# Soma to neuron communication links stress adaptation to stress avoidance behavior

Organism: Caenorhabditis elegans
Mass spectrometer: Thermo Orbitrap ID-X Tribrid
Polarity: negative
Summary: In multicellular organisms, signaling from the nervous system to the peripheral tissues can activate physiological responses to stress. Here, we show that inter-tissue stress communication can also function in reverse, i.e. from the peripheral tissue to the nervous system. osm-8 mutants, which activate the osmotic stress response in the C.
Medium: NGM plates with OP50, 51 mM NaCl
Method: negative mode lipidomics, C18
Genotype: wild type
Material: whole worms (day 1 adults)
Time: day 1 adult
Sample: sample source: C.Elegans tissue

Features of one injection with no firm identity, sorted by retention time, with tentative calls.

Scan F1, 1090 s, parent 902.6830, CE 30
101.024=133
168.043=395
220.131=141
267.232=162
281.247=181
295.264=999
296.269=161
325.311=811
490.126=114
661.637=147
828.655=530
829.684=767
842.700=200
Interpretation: Peaks explained: 325.311 C21H41O2-, 295.264 C19H35O2-, 168.043 C4H11NO4P-, 101.024 C4H5O3-. Ion C50H97NO10P-, likely [M+CH3COO]- of C48H94NO8P; structure open. Likely class: Glycerophospholipids. Estimated probability 0.77.

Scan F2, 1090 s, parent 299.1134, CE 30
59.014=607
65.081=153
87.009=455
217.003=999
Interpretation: Best ion formula, uncertain: C14H19O7-. This scan alone may not settle the call. The spectrum may be mixed.

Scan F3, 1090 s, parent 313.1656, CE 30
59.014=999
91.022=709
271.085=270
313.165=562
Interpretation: Best ion formula, uncertain: C16H25O6-. This scan alone may not settle the call. Estimated probability 0.83. The spectrum may be mixed.

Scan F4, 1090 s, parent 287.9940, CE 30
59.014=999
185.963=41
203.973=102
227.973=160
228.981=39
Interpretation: Neutral losses: C2H4O2 to 227.973. Candidate ion formulas, none certain: C8H8N3O5P2-, score 0.55. If right, neutral C8H9N3O5P2, [M-H]-. Assuming C8H8N3O5P2-: assigned ions: 227.973 C6H4N3O3P2-, 203.973 C4H4N3O3P2-, 59.014 C2H3O2-.

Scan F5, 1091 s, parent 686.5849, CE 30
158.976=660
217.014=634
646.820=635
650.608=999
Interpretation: Reads as inorganic or metal-containing ion. Estimated probability 0.65.

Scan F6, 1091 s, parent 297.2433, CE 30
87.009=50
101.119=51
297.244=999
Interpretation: Composition C18H33O3-; not identified further. This scan alone may not settle the call.

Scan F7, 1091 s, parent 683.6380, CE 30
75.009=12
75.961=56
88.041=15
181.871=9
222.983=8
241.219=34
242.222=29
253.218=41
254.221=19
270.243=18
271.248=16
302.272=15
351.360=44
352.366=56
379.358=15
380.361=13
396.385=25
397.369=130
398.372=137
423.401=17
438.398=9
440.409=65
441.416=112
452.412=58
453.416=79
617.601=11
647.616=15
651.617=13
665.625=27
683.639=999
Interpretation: Neutral losses: 2 H2O to 647.616. Composition C42H84NO5-; not identified further. What was isolated is the M+1 isotope of that ion.

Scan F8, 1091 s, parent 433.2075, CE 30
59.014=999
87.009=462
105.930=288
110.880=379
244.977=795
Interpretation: Best ion formula, uncertain: C20H33O10-. This scan alone may not settle the call. Much of the strong signal is not assigned to this ion.

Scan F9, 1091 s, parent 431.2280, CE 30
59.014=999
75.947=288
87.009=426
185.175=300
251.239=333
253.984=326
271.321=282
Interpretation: Composition C21H35O9-; not identified further. This scan alone may not settle the call. The spectrum may be mixed.

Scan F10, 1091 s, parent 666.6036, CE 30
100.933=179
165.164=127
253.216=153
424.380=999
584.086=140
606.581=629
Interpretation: Main product ions: 606.581 C39H76NO3-, 424.380 C26H50NO3-. Best ion formula, uncertain: C41H80NO5-. Likely class: Sphingolipids. Estimated probability 0.72.

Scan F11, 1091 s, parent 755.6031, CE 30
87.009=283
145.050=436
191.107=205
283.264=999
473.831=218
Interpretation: Best ion formula, uncertain: C44H83O9-. This scan alone may not settle the call. Estimated probability 0.69.

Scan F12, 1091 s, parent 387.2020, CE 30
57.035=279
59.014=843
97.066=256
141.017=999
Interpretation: Best ion formula, uncertain: C19H31O8-. This scan alone may not settle the call. Estimated probability 0.83. The spectrum may be mixed.

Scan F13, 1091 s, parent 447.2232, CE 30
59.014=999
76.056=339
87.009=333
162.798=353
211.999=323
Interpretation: Best ion formula, uncertain: C21H35O10-. This scan alone may not settle the call. Estimated probability 0.76.

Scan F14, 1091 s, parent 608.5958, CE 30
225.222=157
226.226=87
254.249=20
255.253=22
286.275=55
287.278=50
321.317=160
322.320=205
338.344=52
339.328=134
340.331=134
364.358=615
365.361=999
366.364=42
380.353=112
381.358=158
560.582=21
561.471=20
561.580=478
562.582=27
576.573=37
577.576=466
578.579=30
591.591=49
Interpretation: Composition C39H78NO3-; not identified further. This scan alone may not settle the call.

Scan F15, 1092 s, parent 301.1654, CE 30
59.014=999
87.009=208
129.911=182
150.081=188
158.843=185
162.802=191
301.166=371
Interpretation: Main product ions: 87.009 C3H3O3-, 59.014 C2H3O2-. Best ion formula, uncertain: C15H25O6-. Estimated probability 0.81. The spectrum may be mixed.

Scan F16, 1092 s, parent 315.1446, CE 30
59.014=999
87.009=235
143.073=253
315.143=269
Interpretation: Best ion formula, uncertain: C15H23O7-. This scan alone may not settle the call. Estimated probability 0.84.
